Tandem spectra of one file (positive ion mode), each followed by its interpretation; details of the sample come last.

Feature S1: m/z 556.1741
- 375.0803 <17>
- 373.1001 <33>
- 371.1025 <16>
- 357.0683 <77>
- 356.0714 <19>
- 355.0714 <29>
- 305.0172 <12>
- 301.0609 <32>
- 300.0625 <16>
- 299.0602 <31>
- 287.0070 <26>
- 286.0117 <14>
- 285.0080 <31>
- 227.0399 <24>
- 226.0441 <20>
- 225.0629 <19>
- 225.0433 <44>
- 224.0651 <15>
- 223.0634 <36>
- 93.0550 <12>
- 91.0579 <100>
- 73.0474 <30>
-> Small ions: 93.0550 C3H9O3+. No formula scored well. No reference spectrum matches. RT = 13.8 min

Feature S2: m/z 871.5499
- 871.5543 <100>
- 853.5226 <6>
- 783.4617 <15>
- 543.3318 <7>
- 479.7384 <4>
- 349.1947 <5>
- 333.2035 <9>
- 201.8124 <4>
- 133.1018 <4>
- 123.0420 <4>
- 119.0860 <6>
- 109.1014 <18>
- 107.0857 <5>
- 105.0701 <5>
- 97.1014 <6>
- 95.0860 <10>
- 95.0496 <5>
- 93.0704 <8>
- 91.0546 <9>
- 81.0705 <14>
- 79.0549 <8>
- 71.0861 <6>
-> Small ions: 133.1018 C10H13+, 119.0860 C9H11+, 109.1014 C8H13+, 107.0857 C8H11+, 105.0701 C8H9+, 97.1014 C7H13+, 95.0860 C7H11+, 95.0496 C6H7O+, 93.0704 C7H9+, 91.0546 C7H7+, 81.0705 C6H9+, 79.0549 C6H7+, 71.0861 C5H11+. No formula scored well. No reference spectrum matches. RT = 13.9 min

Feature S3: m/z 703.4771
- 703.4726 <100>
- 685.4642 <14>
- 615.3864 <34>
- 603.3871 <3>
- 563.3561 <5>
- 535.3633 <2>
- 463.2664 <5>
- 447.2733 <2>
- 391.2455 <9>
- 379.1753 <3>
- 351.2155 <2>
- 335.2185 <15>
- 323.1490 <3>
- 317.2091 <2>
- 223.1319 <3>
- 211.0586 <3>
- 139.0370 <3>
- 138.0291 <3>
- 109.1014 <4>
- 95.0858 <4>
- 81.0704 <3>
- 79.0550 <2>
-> Small ions: 109.1014 C8H13+, 95.0858 C7H11+, 81.0704 C6H9+. No formula scored well. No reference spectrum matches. RT = 13.9 min

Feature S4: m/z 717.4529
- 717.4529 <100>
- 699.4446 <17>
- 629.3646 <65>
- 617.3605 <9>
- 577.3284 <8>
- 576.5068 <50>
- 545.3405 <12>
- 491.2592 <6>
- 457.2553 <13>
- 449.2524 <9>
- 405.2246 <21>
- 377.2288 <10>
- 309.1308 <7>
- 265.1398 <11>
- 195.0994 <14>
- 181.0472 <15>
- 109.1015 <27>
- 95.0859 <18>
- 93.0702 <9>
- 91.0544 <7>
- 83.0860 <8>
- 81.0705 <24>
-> Best ion formula, uncertain: C39H66NaO10+. Another ion of the same compound would help confirm this. RT = 13.9 min

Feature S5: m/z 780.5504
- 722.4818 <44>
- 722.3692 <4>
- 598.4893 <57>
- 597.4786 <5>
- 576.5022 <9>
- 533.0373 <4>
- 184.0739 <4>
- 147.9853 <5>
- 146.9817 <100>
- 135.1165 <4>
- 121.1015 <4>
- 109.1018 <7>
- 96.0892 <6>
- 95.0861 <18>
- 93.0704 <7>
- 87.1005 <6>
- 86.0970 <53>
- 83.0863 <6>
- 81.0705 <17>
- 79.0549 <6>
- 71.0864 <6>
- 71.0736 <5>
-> Best ion formula, uncertain: C44H79NO8P+. This scan alone may not settle the call. RT = 13.9 min

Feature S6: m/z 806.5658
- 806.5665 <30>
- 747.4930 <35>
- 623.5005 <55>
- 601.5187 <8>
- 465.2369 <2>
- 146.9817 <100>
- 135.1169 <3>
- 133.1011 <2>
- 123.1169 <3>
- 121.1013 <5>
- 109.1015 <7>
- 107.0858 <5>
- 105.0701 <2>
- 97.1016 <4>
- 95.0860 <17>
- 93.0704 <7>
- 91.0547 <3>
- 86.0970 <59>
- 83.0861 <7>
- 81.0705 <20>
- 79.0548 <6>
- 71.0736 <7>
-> Ion C44H82NNaO8P+, likely [M+Na]+ of C44H82NO8P; structure open. Likely class: Glycerophospholipids. RT = 13.9 min.
Fragment ions: 806.5665: precursor; 747.4930: C41H73NaO8P+ (loss of C3H9N); 146.9817: C2H5NaO4P+; 121.1013: C9H13+; 109.1015: C8H13+; 107.0858: C8H11+; 97.1016: C7H13+; 95.0860: C7H11+; 93.0704: C7H9+; 86.0970: C5H12N+; 83.0861: C6H11+; 81.0705: C6H9+; 79.0548: C6H7+

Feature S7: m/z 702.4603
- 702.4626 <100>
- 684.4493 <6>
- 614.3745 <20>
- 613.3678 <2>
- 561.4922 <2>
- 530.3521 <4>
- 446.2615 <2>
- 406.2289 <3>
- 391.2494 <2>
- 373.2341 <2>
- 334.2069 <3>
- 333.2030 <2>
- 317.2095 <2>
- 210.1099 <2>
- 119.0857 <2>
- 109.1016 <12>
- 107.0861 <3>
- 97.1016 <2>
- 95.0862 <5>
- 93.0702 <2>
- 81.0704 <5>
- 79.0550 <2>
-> Best ion formula, uncertain: C42H66NNaO4P+. Another ion of the same compound would help confirm this. RT = 13.9 min.
Fragment ions: 702.4626: precursor; 614.3745: C37H54NNaO3P+ (loss of C5H12O); 561.4922: C39H63NO+•; 119.0857: C9H11+; 109.1016: C8H13+; 107.0861: C8H11+; 97.1016: C7H13+; 95.0862: C7H11+; 93.0702: C7H9+; 81.0704: C6H9+; 79.0550: C6H7+

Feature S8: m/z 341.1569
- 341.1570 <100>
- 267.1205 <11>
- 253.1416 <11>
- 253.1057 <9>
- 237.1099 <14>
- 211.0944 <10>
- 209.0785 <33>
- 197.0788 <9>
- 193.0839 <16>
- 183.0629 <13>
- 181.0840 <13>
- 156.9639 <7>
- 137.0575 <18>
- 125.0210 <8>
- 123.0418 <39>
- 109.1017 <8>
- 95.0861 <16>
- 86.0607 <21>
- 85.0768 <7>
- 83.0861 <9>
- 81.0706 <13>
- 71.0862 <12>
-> Ion C15H26NaO7+, likely [M+Na]+ of C15H26O7; structure open. RT = 13.9 min.
Fragment ions: 341.1570: precursor; 267.1205: C12H20NaO5+ (loss of C3H6O2); 253.1416: C12H22NaO4+ (loss of C3H4O3); 253.1057: C11H18NaO5+ (loss of C4H8O2); 237.1099: C11H18NaO4+; 211.0944: C9H16NaO4+; 209.0785: C9H14NaO4+; 197.0788: C8H14NaO4+; 193.0839: C9H14NaO3+; 183.0629: C7H12NaO4+; 181.0840: C8H14NaO3+; 137.0575: C6H10NaO2+; 125.0210: C4H6NaO3+; 123.0418: C5H8NaO2+; 109.1017: C8H13+; 95.0861: C7H11+; 83.0861: C6H11+; 81.0706: C6H9+; 71.0862: C5H11+

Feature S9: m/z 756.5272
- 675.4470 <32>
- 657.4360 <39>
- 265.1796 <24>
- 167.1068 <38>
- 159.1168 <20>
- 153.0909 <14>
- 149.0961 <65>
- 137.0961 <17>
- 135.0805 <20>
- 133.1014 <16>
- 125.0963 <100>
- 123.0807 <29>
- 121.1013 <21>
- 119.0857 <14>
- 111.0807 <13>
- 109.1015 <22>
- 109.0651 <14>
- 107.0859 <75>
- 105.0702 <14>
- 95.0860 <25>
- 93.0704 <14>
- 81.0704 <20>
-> [M+NH4]+ of C41H70O11; a weak lead is COCC1(O)OC(C2CC(C)C(C3(C)CCC(C4(C)CC(C)C5(OC(CC6CCC(C)C(C(C)C(=O)O)O6)CC(OC)C5C)O4)O3)O2)C(C)CC1C or something close to it. RT = 14.0 min.
Fragment ions: 675.4470: C39H63O9+ (loss of C2H11NO2); 657.4360: C39H61O8+ (loss of C2H13NO3); 265.1796: C16H25O3+; 167.1068: C10H15O2+; 159.1168: C12H15+; 153.0909: C9H13O2+; 149.0961: C10H13O+; 137.0961: C9H13O+; 135.0805: C9H11O+; 133.1014: C10H13+; 125.0963: C8H13O+; 123.0807: C8H11O+; 121.1013: C9H13+; 119.0857: C9H11+; 111.0807: C7H11O+; 109.1015: C8H13+; 109.0651: C7H9O+; 107.0859: C8H11+; 105.0702: C8H9+; 95.0860: C7H11+; 93.0704: C7H9+; 81.0704: C6H9+

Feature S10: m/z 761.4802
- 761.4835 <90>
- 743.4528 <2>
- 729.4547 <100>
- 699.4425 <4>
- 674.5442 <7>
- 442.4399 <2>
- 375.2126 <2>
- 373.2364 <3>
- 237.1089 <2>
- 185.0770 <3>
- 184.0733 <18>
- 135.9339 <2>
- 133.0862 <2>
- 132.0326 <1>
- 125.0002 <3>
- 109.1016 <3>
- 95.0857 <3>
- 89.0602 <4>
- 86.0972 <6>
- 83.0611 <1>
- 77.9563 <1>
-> Ion C41H70NaO11+, likely [M+Na]+ of C41H70O11; structure open. This scan alone may not settle the call. RT = 14.0 min.
Chance of each structure for C41H70O11 [M+Na]+: COC1CC(CC2CCC(C)C(C(C)C(=O)O)O2)OC2(OC(C)(C3CCC(C)(C4OC(C5OC(CO)(OC)C(C)CC5C)CC4C)O3)CC2C)C1C: 0.07; COC1CC(CC2CCC(C)C(C(C)C(=O)O)O2)OC2(OC(C)(C3CCC(C)(C4OC(C5OC(OC)(OC)C(C)CC5C)CC4C)O3)CC2C)C1C (in silico): 0.03; something else: 0.90
Fragment ions: 761.4835: precursor; 729.4547: C40H66NaO10+ (loss of CH4O); 184.0733: C9H12O4+•

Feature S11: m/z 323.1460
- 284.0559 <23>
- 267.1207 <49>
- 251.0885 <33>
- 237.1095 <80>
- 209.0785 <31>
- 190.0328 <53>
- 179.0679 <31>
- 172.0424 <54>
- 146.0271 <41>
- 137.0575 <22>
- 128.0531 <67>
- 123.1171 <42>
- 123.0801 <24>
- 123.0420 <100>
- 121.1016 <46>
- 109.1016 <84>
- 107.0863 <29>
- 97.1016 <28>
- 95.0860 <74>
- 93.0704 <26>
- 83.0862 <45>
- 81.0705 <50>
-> Best ion formula, uncertain: C15H24NaO6+. RT = 14.0 min.
Fragment ions: 267.1207: C12H20NaO5+ (loss of C3H4O); 237.1095: C11H18NaO4+ (loss of C4H6O2); 209.0785: C9H14NaO4+; 179.0679: C8H12NaO3+; 137.0575: C6H10NaO2+; 123.1171: C9H15+; 123.0801: C8H11O+; 123.0420: C5H8NaO2+; 121.1016: C9H13+; 109.1016: C8H13+; 107.0863: C8H11+; 97.1016: C7H13+; 95.0860: C7H11+; 93.0704: C7H9+; 83.0862: C6H11+; 81.0705: C6H9+

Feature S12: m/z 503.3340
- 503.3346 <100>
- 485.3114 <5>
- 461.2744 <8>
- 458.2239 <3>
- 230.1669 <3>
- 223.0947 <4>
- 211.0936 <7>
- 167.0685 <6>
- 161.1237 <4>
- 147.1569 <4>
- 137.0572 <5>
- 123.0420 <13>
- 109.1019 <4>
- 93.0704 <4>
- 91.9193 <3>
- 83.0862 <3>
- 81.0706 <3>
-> Best ion formula, uncertain: C28H48NaO6+. RT = 14.1 min.
Fragment ions: 503.3346: precursor; 230.1669: C16H22O+•; 223.0947: C10H16NaO4+; 211.0936: C9H16NaO4+; 167.0685: C7H12NaO3+; 137.0572: C6H10NaO2+; 123.0420: C5H8NaO2+; 109.1019: C8H13+; 93.0704: C7H9+; 83.0862: C6H11+; 81.0706: C6H9+

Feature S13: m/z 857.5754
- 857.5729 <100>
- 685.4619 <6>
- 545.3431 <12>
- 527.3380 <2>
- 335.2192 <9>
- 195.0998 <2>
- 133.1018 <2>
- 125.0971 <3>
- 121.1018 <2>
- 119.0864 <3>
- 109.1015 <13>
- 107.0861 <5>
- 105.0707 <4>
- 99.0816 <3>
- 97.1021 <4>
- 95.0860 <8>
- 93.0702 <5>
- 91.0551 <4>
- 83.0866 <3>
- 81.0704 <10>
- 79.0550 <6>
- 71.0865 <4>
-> Small ions: 133.1018 C10H13+, 121.1018 C9H13+, 109.1015 C8H13+, 107.0861 C8H11+, 95.0860 C7H11+, 93.0702 C7H9+, 81.0704 C6H9+. No formula scored well. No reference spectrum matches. RT = 14.1 min

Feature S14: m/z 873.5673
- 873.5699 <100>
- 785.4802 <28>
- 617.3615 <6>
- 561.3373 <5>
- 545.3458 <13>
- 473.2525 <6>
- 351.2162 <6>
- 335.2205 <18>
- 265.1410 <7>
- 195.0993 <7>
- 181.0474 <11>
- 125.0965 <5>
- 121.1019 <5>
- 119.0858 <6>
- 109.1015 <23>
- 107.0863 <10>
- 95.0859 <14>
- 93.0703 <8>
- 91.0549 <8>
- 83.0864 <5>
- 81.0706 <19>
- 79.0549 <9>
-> Small ions: 125.0965 C8H13O+, 121.1019 C9H13+, 119.0858 C9H11+, 109.1015 C8H13+, 107.0863 C8H11+, 95.0859 C7H11+, 93.0703 C7H9+, 91.0549 C7H7+, 79.0549 C6H7+. No formula scored well. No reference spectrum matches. RT = 14.1 min

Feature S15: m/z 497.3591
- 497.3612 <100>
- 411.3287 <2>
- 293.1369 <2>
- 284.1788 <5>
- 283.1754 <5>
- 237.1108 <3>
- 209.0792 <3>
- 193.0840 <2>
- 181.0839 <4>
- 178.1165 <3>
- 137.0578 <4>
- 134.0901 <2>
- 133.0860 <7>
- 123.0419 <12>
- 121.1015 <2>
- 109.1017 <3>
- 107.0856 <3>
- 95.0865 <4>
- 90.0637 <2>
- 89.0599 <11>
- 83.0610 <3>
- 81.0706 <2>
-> Small ions: 133.0860 C6H13O3+, 121.1015 C9H13+, 109.1017 C8H13+, 107.0856 C8H11+, 89.0599 C4H9O2+, 83.0610 C4H7N2+, 81.0706 C6H9+. No formula scored well. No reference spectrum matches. RT = 14.1 min

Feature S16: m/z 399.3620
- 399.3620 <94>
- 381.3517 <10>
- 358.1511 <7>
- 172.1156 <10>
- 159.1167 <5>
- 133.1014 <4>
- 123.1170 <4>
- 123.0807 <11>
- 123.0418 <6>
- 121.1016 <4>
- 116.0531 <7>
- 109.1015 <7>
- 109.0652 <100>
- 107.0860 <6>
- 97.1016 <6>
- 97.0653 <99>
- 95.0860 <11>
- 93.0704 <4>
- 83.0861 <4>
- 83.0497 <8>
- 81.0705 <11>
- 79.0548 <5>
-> Tentatively campest-4-en-3-one, CC(C)C(C)CCC(C)C1CCC2C3CCC4=CC(=O)CCC4(C)C3CCC12C (C28H46O, [M+H]+). RT = 14.1 min.
Chance of each structure for C28H46O [M+H]+: campest-4-en-3-one, CC(C)C(C)CCC(C)C1CCC2C3CCC4=CC(=O)CCC4(C)C3CCC12C: 0.69; CCC(C)CCCC(C)C1CCC2C3CCC4=CC(=O)CCC4(C)C3CCC12C: 0.03; something else: 0.28
Fragment ions: 399.3620: precursor; 381.3517: C28H45+ (loss of H2O); 159.1167: C12H15+; 123.0807: C8H11O+; 109.1015: C8H13+; 109.0652: C7H9O+; 107.0860: C8H11+; 97.1016: C7H13+; 97.0653: C6H9O+; 95.0860: C7H11+; 93.0704: C7H9+; 83.0861: C6H11+; 83.0497: C5H7O+; 81.0705: C6H9+; 79.0548: C6H7+

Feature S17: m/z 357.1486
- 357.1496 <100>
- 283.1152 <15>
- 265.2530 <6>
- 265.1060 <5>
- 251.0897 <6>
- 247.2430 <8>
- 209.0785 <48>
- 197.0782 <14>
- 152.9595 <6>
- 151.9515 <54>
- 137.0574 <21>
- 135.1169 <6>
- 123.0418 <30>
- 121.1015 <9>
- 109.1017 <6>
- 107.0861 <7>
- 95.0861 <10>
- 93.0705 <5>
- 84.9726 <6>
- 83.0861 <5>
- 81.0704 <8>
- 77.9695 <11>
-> Small ions: 135.1169 C10H15+, 121.1015 C9H13+, 109.1017 C8H13+, 107.0861 C8H11+, 95.0861 C7H11+, 93.0705 C7H9+, 83.0861 C6H11+, 81.0704 C6H9+. No formula scored well. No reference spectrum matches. RT = 14.1 min

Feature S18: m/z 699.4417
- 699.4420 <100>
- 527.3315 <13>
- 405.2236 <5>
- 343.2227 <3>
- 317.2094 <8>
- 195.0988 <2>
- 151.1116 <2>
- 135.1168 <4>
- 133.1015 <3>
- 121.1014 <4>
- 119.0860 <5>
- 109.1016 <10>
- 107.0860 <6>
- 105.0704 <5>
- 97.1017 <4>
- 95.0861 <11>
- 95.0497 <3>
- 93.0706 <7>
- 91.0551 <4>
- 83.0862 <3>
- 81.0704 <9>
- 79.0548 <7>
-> Small ions: 151.1116 C10H15O+, 135.1168 C10H15+, 133.1015 C10H13+, 121.1014 C9H13+, 119.0860 C9H11+, 109.1016 C8H13+, 107.0860 C8H11+, 105.0704 C8H9+, 97.1017 C7H13+, 95.0861 C7H11+, 95.0497 C6H7O+, 93.0706 C7H9+, 83.0862 C6H11+, 81.0704 C6H9+, 79.0548 C6H7+. No formula scored well. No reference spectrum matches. RT = 14.2 min

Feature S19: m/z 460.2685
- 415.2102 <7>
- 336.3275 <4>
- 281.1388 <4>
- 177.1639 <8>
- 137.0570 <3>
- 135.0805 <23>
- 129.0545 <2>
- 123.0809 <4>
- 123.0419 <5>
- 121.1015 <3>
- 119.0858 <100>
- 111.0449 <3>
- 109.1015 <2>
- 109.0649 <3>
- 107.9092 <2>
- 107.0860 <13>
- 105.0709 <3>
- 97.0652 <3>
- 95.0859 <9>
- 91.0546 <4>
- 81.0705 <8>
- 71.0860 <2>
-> Ion C25H35N5NaO2+, likely [M+Na]+ of C25H35N5O2; structure open. This scan alone may not settle the call. RT = 14.2 min.
Chance of each structure for C25H35N5O2 [M+Na]+: N=C(N)c1ccc(OCCCC2CCN(CCCOc3ccc(C(=N)N)cc3)CC2)cc1: 0.12; something else: 0.88
Fragment ions: 415.2102: C23H28N4NaO2+ (loss of C2H7N); 177.1639: C13H21+; 135.0805: C9H11O+; 123.0419: C5H8NaO2+; 119.0858: C9H11+; 107.0860: C8H11+; 95.0859: C7H11+; 91.0546: C7H7+; 81.0705: C6H9+

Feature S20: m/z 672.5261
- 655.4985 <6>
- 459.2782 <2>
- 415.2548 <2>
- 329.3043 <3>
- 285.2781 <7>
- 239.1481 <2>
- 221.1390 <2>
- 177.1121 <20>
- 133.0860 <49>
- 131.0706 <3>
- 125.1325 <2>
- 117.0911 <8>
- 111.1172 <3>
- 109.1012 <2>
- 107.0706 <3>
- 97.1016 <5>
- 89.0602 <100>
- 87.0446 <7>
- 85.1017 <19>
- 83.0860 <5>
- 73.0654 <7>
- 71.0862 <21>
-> [M+NH4]+ of C34H70O11; a weak lead is CCCCCCCCCCCCCCOCCOCCOCCOCCOCCOCCOCCOCCOCCOCCO or something close to it. Likely class: Organooxygen compounds. RT = 14.2 min.
Chance of each structure for C34H70O11 [M+NH4]+: CCCCCCCCCCCCCCOCCOCCOCCOCCOCCOCCOCCOCCOCCOCCO: 0.58; something else: 0.42
Fragment ions: 655.4985: C34H71O11+ (loss of NH3); 177.1121: C8H17O4+; 133.0860: C6H13O3+; 117.0911: C6H13O2+; 97.1016: C7H13+; 89.0602: C4H9O2+; 87.0446: C4H7O2+; 85.1017: C6H13+; 83.0860: C6H11+; 73.0654: C4H9O+; 71.0862: C5H11+

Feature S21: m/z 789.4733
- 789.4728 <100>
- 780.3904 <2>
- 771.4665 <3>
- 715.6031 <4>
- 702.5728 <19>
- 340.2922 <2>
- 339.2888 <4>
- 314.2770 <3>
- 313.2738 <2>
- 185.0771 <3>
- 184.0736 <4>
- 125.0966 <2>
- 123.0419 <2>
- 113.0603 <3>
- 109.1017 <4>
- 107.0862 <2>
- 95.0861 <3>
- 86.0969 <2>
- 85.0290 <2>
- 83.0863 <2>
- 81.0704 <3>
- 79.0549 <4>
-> Losses from the precursor: H2O to 771.4665. Small ions: 125.0966 C8H13O+, 113.0603 C6H9O2+, 109.1017 C8H13+, 107.0862 C8H11+, 95.0861 C7H11+, 86.0969 C5H12N+, 85.0290 C4H5O2+, 81.0704 C6H9+, 79.0549 C6H7+. No formula scored well. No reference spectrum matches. RT = 14.2 min

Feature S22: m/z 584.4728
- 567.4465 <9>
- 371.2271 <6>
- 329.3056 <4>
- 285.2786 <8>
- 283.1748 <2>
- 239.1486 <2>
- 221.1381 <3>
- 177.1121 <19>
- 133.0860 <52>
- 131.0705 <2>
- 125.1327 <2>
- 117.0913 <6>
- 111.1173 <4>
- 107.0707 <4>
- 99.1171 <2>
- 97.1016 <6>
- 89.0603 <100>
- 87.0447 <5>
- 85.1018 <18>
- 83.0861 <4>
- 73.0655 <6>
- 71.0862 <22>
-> [M+NH4]+ of C30H62O9; a weak lead is CCCCCCCCCCCCCCOCCOCCOCCOCCOCCOCCOCCOCCO or something close to it. RT = 14.3 min.
Chance of each structure for C30H62O9 [M+NH4]+: CCCCCCCCCCCCCCOCCOCCOCCOCCOCCOCCOCCOCCO: 0.56; something else: 0.44
Fragment ions: 567.4465: C30H63O9+ (loss of NH3); 285.2786: C18H37O2+; 177.1121: C8H17O4+; 133.0860: C6H13O3+; 117.0913: C6H13O2+; 97.1016: C7H13+; 89.0603: C4H9O2+; 87.0447: C4H7O2+; 85.1018: C6H13+; 83.0861: C6H11+; 73.0655: C4H9O+; 71.0862: C5H11+

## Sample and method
Organism: Streptomyces clavuligerus
Mass spectrometer: Q Exactive
Sample: genotype: nocE overexpression; extract: methanol
Title: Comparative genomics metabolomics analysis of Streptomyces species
